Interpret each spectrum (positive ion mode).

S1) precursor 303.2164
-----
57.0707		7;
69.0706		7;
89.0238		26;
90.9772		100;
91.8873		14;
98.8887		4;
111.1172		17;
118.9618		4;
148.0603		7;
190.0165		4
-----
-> Composition C16H31O5+; not identified further. This scan alone may not settle the call. Some main peaks are unassigned, so the spectrum may be mixed. Retention time: 6.2 min.

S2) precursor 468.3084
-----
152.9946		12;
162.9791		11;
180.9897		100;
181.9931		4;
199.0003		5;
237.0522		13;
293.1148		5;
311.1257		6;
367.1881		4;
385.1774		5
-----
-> Ion C22H47NO7P+, likely [M+NH4]+ of C22H43O7P; structure open. (p = 0.74). Retention time: 6.2 min.
Fragment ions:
  m/z 152.9946 C3H6O5P+
  m/z 162.9791 C4H4O5P+
  m/z 180.9897 C4H6O6P+
  m/z 199.0003 C4H8O7P+
  m/z 237.0522 C8H14O6P+
  m/z 311.1257 C12H24O7P+

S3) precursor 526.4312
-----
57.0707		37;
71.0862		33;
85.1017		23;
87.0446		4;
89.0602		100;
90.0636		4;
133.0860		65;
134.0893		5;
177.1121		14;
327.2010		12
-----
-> Tentatively CCCCCCCCCCCCCOCCOCCOCCOCCOCCOCCOCCO or a related isomer (C27H56O8, [M+NH4]+). Likely class: Organooxygen compounds. (p = 0.69). Retention time: 6.1 min.
Fragment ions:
  m/z 57.0707 C4H9+
  m/z 71.0862 C5H11+
  m/z 85.1017 C6H13+
  m/z 87.0446 C4H7O2+
  m/z 327.2010 C14H31O8+
Ranked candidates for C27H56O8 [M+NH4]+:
  CCCCCCCCCCCCCOCCOCCOCCOCCOCCOCCOCCO: 0.69
  CC(C)CCCCCCCCCCOCCOCCOCCOCCOCCOCCOCCO: 0.04
  not listed: 0.27

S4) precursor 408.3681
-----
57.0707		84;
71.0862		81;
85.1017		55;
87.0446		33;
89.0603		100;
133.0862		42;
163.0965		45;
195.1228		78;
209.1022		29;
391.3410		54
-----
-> Tentatively 2-[2-[2-(2-tetradecoxyethoxy)ethoxy]ethoxy]ethanol, CCCCCCCCCCCCCCOCCOCCOCCOCCO or a related isomer (C22H46O5, [M+NH4]+). Likely class: Organooxygen compounds. (p = 0.52). Retention time: 6.2 min.
Fragment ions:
  m/z 57.0707 C4H9+
  m/z 71.0862 C5H11+
  m/z 85.1017 C6H13+
  m/z 87.0446 C4H7O2+
  m/z 163.0965 C7H15O4+
  m/z 195.1228 C8H19O5+
Ranked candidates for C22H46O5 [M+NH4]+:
  2-[2-[2-(2-tetradecoxyethoxy)ethoxy]ethoxy]ethanol, CCCCCCCCCCCCCCOCCOCCOCCOCCO: 0.20
  not listed: 0.80

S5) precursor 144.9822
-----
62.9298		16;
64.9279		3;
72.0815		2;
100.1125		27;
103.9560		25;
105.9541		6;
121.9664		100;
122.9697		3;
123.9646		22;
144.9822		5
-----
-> Likely inorganic or metal-containing ion. (p = 0.80). Retention time: 6.5 min.

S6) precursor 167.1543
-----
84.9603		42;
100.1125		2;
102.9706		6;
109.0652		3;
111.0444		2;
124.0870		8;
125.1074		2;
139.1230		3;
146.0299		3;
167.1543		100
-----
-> Likely inorganic or metal-containing ion. This scan alone may not settle the call. (p = 0.78). Retention time: 6.4 min.

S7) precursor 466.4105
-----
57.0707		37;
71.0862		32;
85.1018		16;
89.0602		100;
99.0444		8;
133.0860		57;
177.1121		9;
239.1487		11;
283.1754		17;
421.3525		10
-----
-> Tentatively CCCCCCCCCCCCCCCOCCOCCOCCOCCOCCO or a related isomer (C25H52O6, [M+NH4]+). Likely class: Organooxygen compounds. (p = 0.55). Retention time: 6.1 min.
Fragment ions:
  m/z 57.0707 C4H9+
  m/z 71.0862 C5H11+
  m/z 85.1018 C6H13+
  m/z 99.0444 C5H7O2+
  m/z 239.1487 C10H23O6+
  m/z 421.3525 C23H49O6+ (C2H7N lost)
Ranked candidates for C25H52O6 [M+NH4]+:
  CCCCCCCCCCCCCCCOCCOCCOCCOCCOCCO: 0.55
  not listed: 0.45

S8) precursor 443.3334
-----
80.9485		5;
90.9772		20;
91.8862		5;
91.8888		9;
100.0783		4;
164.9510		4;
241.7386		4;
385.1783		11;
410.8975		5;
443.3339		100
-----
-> Composition C23H48NaO6+; not identified further. This ion alone may not settle the call. Retention time: 6.1 min.

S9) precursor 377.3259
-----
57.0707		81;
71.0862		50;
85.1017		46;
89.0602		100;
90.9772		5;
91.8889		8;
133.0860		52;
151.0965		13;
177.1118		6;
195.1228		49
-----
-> Tentatively 2-[2-[2-(2-tridecoxyethoxy)ethoxy]ethoxy]ethanol, CCCCCCCCCCCCCOCCOCCOCCOCCO or a related isomer (C21H44O5, [M+H]+). Likely class: Organooxygen compounds. (p = 0.58). Retention time: 6.1 min.
Fragment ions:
  m/z 57.0707 C4H9+
  m/z 71.0862 C5H11+
  m/z 85.1017 C6H13+
  m/z 151.0965 C6H15O4+
  m/z 195.1228 C8H19O5+
Ranked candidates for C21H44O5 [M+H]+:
  2-[2-[2-(2-tridecoxyethoxy)ethoxy]ethoxy]ethanol, CCCCCCCCCCCCCOCCOCCOCCOCCO: 0.58
  not listed: 0.42

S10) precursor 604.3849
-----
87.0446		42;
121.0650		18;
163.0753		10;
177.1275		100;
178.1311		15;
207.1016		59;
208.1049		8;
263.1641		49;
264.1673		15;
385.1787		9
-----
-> Likely Cc1cc(CCC(=O)OCCOCCOCCOC(=O)CCc2cc(C)c(O)c(C(C)(C)C)c2)cc(C(C)(C)C)c1O (C34H50O8, [M+NH4]+). Likely class: Benzene and substituted derivatives. (p = 0.84). Retention time: 6.1 min.
Fragment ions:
  m/z 87.0446 C4H7O2+
  m/z 121.0650 C8H9O+
  m/z 163.0753 C10H11O2+
  m/z 177.1275 C12H17O+ (piece *Cc1cc(C)c(O)c(C(C)(C)C)c1)
  m/z 207.1016 C12H15O3+
  m/z 263.1641 C16H23O3+ (piece *CCOC(=O)CCc1cc(C)c(O)c(C(C)(C)C)c1)
Ranked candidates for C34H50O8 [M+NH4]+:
  Cc1cc(CCC(=O)OCCOCCOCCOC(=O)CCc2cc(C)c(O)c(C(C)(C)C)c2)cc(C(C)(C)C)c1O: 0.84
  not listed: 0.16

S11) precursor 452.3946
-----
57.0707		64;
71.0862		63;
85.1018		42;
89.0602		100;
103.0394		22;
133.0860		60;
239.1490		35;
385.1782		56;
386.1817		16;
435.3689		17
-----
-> Tentatively CCCCCCCCCCCCCCOCCOCCOCCOCCOCCO or a related isomer (C24H50O6, [M+NH4]+). Likely class: Organooxygen compounds. (p = 0.57). Retention time: 6.2 min.
Fragment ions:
  m/z 57.0707 C4H9+
  m/z 71.0862 C5H11+
  m/z 85.1018 C6H13+
  m/z 103.0394 C4H7O3+
  m/z 239.1490 C10H23O6+
  m/z 435.3689 C24H51O6+ (NH3 lost)
Ranked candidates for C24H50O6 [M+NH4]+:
  CCCCCCCCCCCCCCOCCOCCOCCOCCOCCO: 0.57
  not listed: 0.43

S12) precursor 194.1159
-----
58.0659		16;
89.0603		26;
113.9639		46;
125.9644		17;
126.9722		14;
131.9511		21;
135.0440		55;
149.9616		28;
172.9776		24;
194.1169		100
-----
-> Fragments with one fitting formula: 89.0603 C4H9O2+. Commonly read as 89.0603 (polyethylene glycol unit), though other structures fit. Retention time: 6.4 min.

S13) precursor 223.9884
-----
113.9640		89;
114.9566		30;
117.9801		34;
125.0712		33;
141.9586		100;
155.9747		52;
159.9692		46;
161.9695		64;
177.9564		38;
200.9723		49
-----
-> Likely inorganic or metal-containing ion. (p = 0.80). Retention time: 6.4 min.

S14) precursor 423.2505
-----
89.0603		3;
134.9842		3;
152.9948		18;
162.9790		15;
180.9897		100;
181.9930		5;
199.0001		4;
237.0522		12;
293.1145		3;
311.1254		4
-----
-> Likely dibutyl 2-dibutoxyphosphorylbutanedioate, CCCCOC(=O)CC(C(=O)OCCCC)P(=O)(OCCCC)OCCCC (C20H39O7P, [M+H]+). (p = 0.75). Retention time: 6.2 min.
Fragment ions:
  m/z 152.9948 C3H6O5P+
  m/z 162.9790 C4H4O5P+
  m/z 180.9897 C4H6O6P+
  m/z 237.0522 C8H14O6P+
Ranked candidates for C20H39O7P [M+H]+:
  dibutyl 2-dibutoxyphosphorylbutanedioate, CCCCOC(=O)CC(C(=O)OCCCC)P(=O)(OCCCC)OCCCC: 0.75
  not listed: 0.25

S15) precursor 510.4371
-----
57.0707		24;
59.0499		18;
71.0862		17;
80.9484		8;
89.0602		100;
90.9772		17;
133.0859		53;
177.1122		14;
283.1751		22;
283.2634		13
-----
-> Tentatively CCCCCCCCCCCCCCCOCCOCCOCCOCCOCCOCCO or a related isomer (C27H56O7, [M+NH4]+). Likely class: Organooxygen compounds. (p = 0.62). Retention time: 6.0 min.
Fragment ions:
  m/z 57.0707 C4H9+
  m/z 59.0499 C3H7O+
  m/z 71.0862 C5H11+
  m/z 283.1751 C12H27O7+
Ranked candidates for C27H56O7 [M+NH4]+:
  CCCCCCCCCCCCCCCOCCOCCOCCOCCOCCOCCO: 0.62
  not listed: 0.38

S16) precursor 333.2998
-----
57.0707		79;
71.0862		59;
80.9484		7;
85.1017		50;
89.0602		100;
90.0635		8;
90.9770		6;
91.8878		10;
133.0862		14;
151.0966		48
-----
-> Tentatively 2-[2-(2-tridecoxyethoxy)ethoxy]ethanol, CCCCCCCCCCCCCOCCOCCOCCO or a related isomer (C19H40O4, [M+H]+). Likely class: Organooxygen compounds. (p = 0.63). Retention time: 6.1 min.
Fragment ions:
  m/z 57.0707 C4H9+
  m/z 71.0862 C5H11+
  m/z 85.1017 C6H13+
  m/z 151.0966 C6H15O4+
Ranked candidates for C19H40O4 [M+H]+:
  2-[2-(2-tridecoxyethoxy)ethoxy]ethanol, CCCCCCCCCCCCCOCCOCCOCCO: 0.63
  2-[2-[2-(11-methyldodecoxy)ethoxy]ethoxy]ethanol, CC(C)CCCCCCCCCCOCCOCCOCCO: 0.04
  not listed: 0.33

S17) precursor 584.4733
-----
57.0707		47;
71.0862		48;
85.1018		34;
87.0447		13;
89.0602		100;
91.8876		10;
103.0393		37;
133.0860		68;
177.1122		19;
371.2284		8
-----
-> Tentatively CCCCCCCCCCCCCCOCCOCCOCCOCCOCCOCCOCCOCCO or a related isomer (C30H62O9, [M+NH4]+). Likely class: Organooxygen compounds. (p = 0.50). Retention time: 6.2 min.
Fragment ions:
  m/z 57.0707 C4H9+
  m/z 71.0862 C5H11+
  m/z 85.1018 C6H13+
  m/z 87.0447 C4H7O2+
  m/z 89.0602 C4H9O2+
  m/z 103.0393 C4H7O3+
  m/z 133.0860 C6H13O3+
  m/z 177.1122 C8H17O4+
  m/z 371.2284 C16H35O9+
Ranked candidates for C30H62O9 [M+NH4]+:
  CCCCCCCCCCCCCCOCCOCCOCCOCCOCCOCCOCCOCCO: 0.50
  not listed: 0.50

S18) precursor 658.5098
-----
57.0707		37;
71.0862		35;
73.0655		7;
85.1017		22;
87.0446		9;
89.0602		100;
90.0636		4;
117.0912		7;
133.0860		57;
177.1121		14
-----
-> Tentatively C13-Alcohol-10-ethoxylate, CCCCCCCCCCCCCOCCOCCOCCOCCOCCOCCOCCOCCOCCOCCO or a related isomer (C33H68O11, [M+NH4]+). Likely class: Organooxygen compounds. (p = 0.53). Retention time: 6.0 min.
Fragment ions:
  m/z 57.0707 C4H9+
  m/z 71.0862 C5H11+
  m/z 73.0655 C4H9O+
  m/z 85.1017 C6H13+
  m/z 87.0446 C4H7O2+
  m/z 89.0602 C4H9O2+
  m/z 117.0912 C6H13O2+
  m/z 133.0860 C6H13O3+
  m/z 177.1121 C8H17O4+
Ranked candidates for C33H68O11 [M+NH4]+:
  C13-Alcohol-10-ethoxylate, CCCCCCCCCCCCCOCCOCCOCCOCCOCCOCCOCCOCCOCCOCCO: 0.38
  CC(C)CCCCCCCCCCOCCOCCOCCOCCOCCOCCOCCOCCOCCOCCO: 0.04
  not listed: 0.58

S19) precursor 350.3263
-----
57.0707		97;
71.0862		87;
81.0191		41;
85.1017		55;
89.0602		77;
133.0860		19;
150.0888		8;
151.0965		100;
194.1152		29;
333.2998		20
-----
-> Tentatively 2-[2-(2-tridecoxyethoxy)ethoxy]ethanol, CCCCCCCCCCCCCOCCOCCOCCO or a related isomer (C19H40O4, [M+NH4]+). Likely class: Organooxygen compounds. (p = 0.57). Retention time: 6.0 min.
Fragment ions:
  m/z 57.0707 C4H9+
  m/z 71.0862 C5H11+
  m/z 81.0191 CH5O4+
  m/z 85.1017 C6H13+
  m/z 151.0965 C6H15O4+
  m/z 333.2998 C19H41O4+ (NH3 lost)
Ranked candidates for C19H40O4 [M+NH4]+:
  2-[2-(2-tridecoxyethoxy)ethoxy]ethanol, CCCCCCCCCCCCCOCCOCCOCCO: 0.57
  2-[2-[2-(11-methyldodecoxy)ethoxy]ethoxy]ethanol, CC(C)CCCCCCCCCCOCCOCCOCCO: 0.07
  not listed: 0.36

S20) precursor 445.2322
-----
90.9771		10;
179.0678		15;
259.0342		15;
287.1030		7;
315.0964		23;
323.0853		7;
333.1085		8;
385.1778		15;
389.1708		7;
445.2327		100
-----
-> [M+Na]+ of C20H39O7P; best candidate, uncertain: dibutyl 2-dibutoxyphosphorylbutanedioate, CCCCOC(=O)CC(C(=O)OCCCC)P(=O)(OCCCC)OCCCC. This scan alone may not settle the call. (p = 0.60). Retention time: 6.2 min.
Fragment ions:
  m/z 179.0678 C8H12NaO3+
  m/z 259.0342 C8H13NaO6P+
  m/z 287.1030 C11H21NaO5P+
  m/z 315.0964 C12H21NaO6P+
  m/z 333.1085 C12H23NaO7P+
  m/z 389.1708 C16H31NaO7P+ (C4H8 lost)
  m/z 445.2327 C20H39NaO7P+ (precursor)
Ranked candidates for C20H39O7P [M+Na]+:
  dibutyl 2-dibutoxyphosphorylbutanedioate, CCCCOC(=O)CC(C(=O)OCCCC)P(=O)(OCCCC)OCCCC: 0.60
  not listed: 0.40

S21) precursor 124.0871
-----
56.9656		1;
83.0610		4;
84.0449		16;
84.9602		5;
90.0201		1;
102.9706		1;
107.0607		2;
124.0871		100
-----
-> Ion formula probably C6H10N3+. Retention time: 6.0 min.

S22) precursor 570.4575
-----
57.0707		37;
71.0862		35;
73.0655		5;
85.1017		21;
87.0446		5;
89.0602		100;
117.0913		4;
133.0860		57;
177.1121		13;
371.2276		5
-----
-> Tentatively CCCCCCCCCCCCCOCCOCCOCCOCCOCCOCCOCCOCCO or a related isomer (C29H60O9, [M+NH4]+). Likely class: Organooxygen compounds. (p = 0.52). Retention time: 6.1 min.
Fragment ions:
  m/z 57.0707 C4H9+
  m/z 71.0862 C5H11+
  m/z 73.0655 C4H9O+
  m/z 85.1017 C6H13+
  m/z 87.0446 C4H7O2+
  m/z 89.0602 C4H9O2+
  m/z 117.0913 C6H13O2+
  m/z 133.0860 C6H13O3+
  m/z 177.1121 C8H17O4+
  m/z 371.2276 C16H35O9+
Ranked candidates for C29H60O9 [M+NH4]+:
  CCCCCCCCCCCCCOCCOCCOCCOCCOCCOCCOCCOCCO: 0.41
  CC(C)CCCCCCCCCCOCCOCCOCCOCCOCCOCCOCCOCCO: 0.10
  not listed: 0.49

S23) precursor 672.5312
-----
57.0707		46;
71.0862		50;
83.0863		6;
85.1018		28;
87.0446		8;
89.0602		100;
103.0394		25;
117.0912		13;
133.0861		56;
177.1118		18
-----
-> Fragments with one fitting formula: 133.0861 C6H13O3+, 117.0912 C6H13O2+, 103.0394 C4H7O3+, 89.0602 C4H9O2+, 87.0446 C4H7O2+, 85.1018 C6H13+. Commonly read as 133.0861 (polyethylene glycol unit), 89.0602 (polyethylene glycol unit), though other structures fit. Retention time: 6.1 min.

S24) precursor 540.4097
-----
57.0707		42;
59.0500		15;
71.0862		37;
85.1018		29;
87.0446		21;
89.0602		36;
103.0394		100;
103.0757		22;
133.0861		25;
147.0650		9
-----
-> Tentatively CCCCCCCCCCCCCOCCOCCOCCOCCOCCOCCOCC(=O)O or a related isomer (C27H54O9, [M+NH4]+). Likely class: Carboxylic acids and derivatives. (p = 0.66). Retention time: 6.0 min.
Fragment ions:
  m/z 57.0707 C4H9+
  m/z 59.0500 C3H7O+
  m/z 71.0862 C5H11+
  m/z 85.1018 C6H13+
  m/z 87.0446 C4H7O2+
  m/z 89.0602 C4H9O2+
  m/z 103.0394 C4H7O3+
  m/z 103.0757 C5H11O2+
  m/z 133.0861 C6H13O3+
  m/z 147.0650 C6H11O4+
Ranked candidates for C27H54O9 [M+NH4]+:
  CCCCCCCCCCCCCOCCOCCOCCOCCOCCOCCOCC(=O)O: 0.66
  not listed: 0.34

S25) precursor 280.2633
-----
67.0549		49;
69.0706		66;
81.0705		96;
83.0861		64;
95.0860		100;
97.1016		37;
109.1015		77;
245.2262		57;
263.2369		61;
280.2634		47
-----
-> A weak lead: FA 18:2 amide, C18H33NO, [M+H]+. (p = 0.66). Retention time: 6.2 min.
Fragment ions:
  m/z 67.0549 C5H7+
  m/z 69.0706 C5H9+
  m/z 81.0705 C6H9+
  m/z 83.0861 C6H11+
  m/z 95.0860 C7H11+
  m/z 97.1016 C7H13+
  m/z 109.1015 C8H13+
  m/z 245.2262 C18H29+ (H2O + NH3 lost)
  m/z 263.2369 C18H31O+ (NH3 lost)
  m/z 280.2634 C18H34NO+ (precursor)

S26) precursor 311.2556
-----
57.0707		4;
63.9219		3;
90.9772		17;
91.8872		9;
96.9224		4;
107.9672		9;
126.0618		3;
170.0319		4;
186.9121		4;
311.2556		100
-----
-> Composition C17H36NaO3+; not identified further. This ion alone may not settle the call. Retention time: 6.4 min.

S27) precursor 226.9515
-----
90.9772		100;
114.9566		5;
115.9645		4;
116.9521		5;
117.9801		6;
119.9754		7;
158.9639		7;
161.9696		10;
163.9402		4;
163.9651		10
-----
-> Likely inorganic or metal-containing ion. (p = 0.80). Retention time: 6.3 min.

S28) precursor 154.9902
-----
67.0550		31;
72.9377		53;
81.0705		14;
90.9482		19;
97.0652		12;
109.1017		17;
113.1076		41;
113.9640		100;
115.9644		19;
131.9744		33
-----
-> Reads as iron adduct ion (FeC4H7N2O+). (p = 0.94). Retention time: 6.2 min.

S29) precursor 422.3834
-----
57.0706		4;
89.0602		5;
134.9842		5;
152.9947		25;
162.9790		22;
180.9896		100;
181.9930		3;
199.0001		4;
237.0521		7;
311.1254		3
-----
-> Ion formula probably C23H52NO5+. Some main peaks are unassigned, so the spectrum may be mixed. Retention time: 6.1 min.

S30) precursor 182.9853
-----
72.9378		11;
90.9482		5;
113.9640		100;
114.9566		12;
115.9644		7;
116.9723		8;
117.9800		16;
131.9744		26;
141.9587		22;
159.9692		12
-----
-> Likely inorganic or metal-containing ion. (p = 0.80). Retention time: 6.4 min.

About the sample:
Species: Homo sapiens
MS platform: Q Exactive
Study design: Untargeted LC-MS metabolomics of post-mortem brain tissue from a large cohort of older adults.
Material: brain tissue
Project: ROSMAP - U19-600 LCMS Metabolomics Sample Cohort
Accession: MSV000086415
